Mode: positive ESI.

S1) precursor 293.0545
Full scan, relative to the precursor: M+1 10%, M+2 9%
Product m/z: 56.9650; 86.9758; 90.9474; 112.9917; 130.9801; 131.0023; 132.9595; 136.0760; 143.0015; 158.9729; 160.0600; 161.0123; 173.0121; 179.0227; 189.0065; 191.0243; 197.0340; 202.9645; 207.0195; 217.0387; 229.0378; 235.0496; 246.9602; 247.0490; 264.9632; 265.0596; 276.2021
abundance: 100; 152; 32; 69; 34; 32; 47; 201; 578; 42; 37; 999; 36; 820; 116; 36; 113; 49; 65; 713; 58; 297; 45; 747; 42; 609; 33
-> Probably not a sample metabolite as such: calcium adduct ion, CaC9H17O8+. A better scan would help confirm this. Elutes at 123 s. Collision energy 32.

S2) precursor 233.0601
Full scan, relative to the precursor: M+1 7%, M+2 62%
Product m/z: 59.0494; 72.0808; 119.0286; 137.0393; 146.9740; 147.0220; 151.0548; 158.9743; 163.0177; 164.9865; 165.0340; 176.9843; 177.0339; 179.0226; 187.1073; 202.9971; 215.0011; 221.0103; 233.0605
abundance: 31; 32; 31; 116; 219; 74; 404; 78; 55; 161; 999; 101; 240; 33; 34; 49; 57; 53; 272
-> Small ions: 151.0548 C12H7+. Ranked ion formulas (unconfirmed): C16H9O2+ (45% of fragment height). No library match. Elutes at 123 s. Collision energy 32.

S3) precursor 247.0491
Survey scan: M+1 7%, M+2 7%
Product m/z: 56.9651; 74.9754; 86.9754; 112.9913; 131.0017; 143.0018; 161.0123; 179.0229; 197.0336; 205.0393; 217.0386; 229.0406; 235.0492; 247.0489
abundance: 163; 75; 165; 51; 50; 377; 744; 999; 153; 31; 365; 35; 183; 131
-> Reads as metal adduct ion. Elutes at 122 s. Collision energy 32.

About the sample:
Species: Homo sapiens
Instrument: Thermo Q Exactive HF-X Orbitrap
Clinical group: low semen quality
Material: seminal plasma
Birth outcome: Live birth
Sample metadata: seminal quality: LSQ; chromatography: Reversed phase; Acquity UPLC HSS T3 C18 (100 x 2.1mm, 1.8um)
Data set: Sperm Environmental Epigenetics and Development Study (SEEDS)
